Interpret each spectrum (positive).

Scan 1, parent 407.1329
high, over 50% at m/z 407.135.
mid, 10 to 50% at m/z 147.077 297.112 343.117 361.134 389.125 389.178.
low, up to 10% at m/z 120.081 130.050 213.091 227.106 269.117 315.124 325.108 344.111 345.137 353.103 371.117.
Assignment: Neutral losses: CH2O2 + H2O to 343.117. Fragments with one fitting formula: 130.050 C5H8NO3+, 120.081 C8H10N+. RT = 3.3 min

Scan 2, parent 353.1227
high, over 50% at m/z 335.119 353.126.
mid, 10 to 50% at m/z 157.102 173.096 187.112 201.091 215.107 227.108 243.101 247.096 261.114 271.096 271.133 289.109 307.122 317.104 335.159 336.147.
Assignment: Fragments with one fitting formula: 157.102 C12H13+. RT = 3.3 min

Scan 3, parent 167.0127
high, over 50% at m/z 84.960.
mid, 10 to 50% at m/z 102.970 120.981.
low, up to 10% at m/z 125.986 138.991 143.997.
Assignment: Reads as inorganic or metal-containing ion. RT = 3.2 min

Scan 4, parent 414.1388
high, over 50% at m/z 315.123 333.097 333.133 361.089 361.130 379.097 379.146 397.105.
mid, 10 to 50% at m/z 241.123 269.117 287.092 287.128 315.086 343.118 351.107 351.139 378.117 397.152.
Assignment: Composition C18H24NO10+; not identified further. RT = 3.3 min

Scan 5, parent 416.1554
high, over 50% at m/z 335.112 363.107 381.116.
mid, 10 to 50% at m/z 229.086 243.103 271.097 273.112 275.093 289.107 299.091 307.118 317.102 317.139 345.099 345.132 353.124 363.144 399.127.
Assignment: C18H26NO10+; most likely C18H22O10 as [M+NH4]+. No structure assigned. RT = 3.2 min.
Assigned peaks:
  271.097 C16H15O4+
  273.112 C16H17O4+
  289.107 C16H17O5+
  299.091 C17H15O5+
  307.118 C16H19O6+
  317.102 C17H17O6+ (CH9NO4 lost)
  335.112 C17H19O7+ (CH7NO3 lost)
  353.124 C17H21O8+ (CH5NO2 lost)
  363.107 C18H19O8+ (2 H2O + NH3 lost)

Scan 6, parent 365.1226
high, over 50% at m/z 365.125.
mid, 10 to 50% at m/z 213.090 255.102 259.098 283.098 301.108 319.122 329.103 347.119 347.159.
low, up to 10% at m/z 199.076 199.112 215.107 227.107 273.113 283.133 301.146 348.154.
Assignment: Ion formula probably C18H21O8+. RT = 3.3 min.
Assigned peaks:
  199.076 C13H11O2+
  199.112 C14H15O+
  213.090 C14H13O2+
  215.107 C14H15O2+
  227.107 C15H15O2+
  255.102 C16H15O3+
  259.098 C15H15O4+
  329.103 C18H17O6+ (2 H2O lost)
  365.125 C18H21O8+ (precursor)

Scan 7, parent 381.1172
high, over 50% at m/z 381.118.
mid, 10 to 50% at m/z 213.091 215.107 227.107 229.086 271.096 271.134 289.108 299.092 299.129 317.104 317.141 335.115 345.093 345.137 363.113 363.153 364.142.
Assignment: Ion formula probably C18H21O9+. RT = 3.3 min.
Assigned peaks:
  213.091 C14H13O2+
  215.107 C14H15O2+
  227.107 C15H15O2+
  229.086 C14H13O3+
  271.096 C16H15O4+
  289.108 C16H17O5+ (C2H4O4 lost)
  299.092 C17H15O5+ (CH6O4 lost)
  381.118 C18H21O9+ (precursor)

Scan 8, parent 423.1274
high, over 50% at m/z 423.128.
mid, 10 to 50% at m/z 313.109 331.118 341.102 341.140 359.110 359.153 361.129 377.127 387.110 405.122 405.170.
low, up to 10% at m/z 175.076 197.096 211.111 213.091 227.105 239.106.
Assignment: Ion formula probably C20H23O10+. A better scan would help confirm this. RT = 3.4 min

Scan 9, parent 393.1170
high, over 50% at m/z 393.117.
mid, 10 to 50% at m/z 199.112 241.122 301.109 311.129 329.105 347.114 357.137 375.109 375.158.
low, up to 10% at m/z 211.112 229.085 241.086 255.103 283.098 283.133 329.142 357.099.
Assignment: Ion formula probably C19H21O9+. May be an in-source fragment. RT = 3.2 min.
Assigned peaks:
  199.112 C14H15O+
  211.112 C15H15O+
  229.085 C14H13O3+
  241.086 C15H13O3+
  241.122 C16H17O2+
  255.103 C16H15O3+
  375.109 C19H19O8+ (H2O lost)
  393.117 C19H21O9+ (precursor)

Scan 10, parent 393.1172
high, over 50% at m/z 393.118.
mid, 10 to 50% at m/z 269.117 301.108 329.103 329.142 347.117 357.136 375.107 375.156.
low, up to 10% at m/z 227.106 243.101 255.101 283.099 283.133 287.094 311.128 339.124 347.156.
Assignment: Ion formula probably C19H21O9+. Another ion of the same compound would help confirm this. RT = 3.3 min.
Assigned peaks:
  227.106 C15H15O2+
  243.101 C15H15O3+
  255.101 C16H15O3+
  269.117 C17H17O3+
  329.103 C18H17O6+ (CH2O2 + H2O lost)
  375.107 C19H19O8+ (H2O lost)
  393.118 C19H21O9+ (precursor)

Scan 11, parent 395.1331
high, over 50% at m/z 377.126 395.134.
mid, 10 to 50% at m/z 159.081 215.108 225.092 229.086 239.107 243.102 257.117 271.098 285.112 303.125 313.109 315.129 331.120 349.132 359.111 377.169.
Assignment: No annotation. RT = 3.3 min

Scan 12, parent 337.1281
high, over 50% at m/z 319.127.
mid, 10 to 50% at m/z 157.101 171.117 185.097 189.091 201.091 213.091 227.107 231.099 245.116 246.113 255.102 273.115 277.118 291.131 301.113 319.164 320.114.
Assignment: Fragments with one fitting formula: 171.117 C13H15+, 157.101 C12H13+. RT = 3.3 min

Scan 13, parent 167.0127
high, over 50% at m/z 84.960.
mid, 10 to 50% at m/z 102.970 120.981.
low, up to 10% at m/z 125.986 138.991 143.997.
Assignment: Reads as inorganic or metal-containing ion. RT = 3.4 min

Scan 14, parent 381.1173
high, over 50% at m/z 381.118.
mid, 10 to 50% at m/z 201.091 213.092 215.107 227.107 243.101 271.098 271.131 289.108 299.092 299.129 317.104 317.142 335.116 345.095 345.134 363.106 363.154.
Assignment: Neutral losses: H2O to 363.106, 2 H2O to 345.095. RT = 3.3 min

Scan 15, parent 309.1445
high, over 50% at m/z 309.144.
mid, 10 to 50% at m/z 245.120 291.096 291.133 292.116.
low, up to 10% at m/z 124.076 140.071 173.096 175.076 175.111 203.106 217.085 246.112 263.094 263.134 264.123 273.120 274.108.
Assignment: C15H21N2O5+; most likely C15H20N2O5 as [M+H]+. No structure assigned. RT = 3.2 min.
Assigned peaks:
  124.076 C7H10NO+
  140.071 C7H10NO2+
  173.096 C12H13O+
  175.076 C11H11O2+
  175.111 C12H15O+
  203.106 C13H15O2+
  217.085 C13H13O3+ (C2H8N2O2 lost)
  246.112 C14H16NO3+ (CH5NO2 lost)
  264.123 C14H18NO4+ (CH3NO lost)
  274.108 C15H16NO4+ (H2O + NH3 lost)
  309.144 C15H21N2O5+ (precursor)

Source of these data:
Source given for the study: environmental samples
Acquired on: Q Exactive
Sample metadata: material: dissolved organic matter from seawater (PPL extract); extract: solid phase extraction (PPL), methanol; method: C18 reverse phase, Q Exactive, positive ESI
Study: Lab ETNP 2017 and 2018
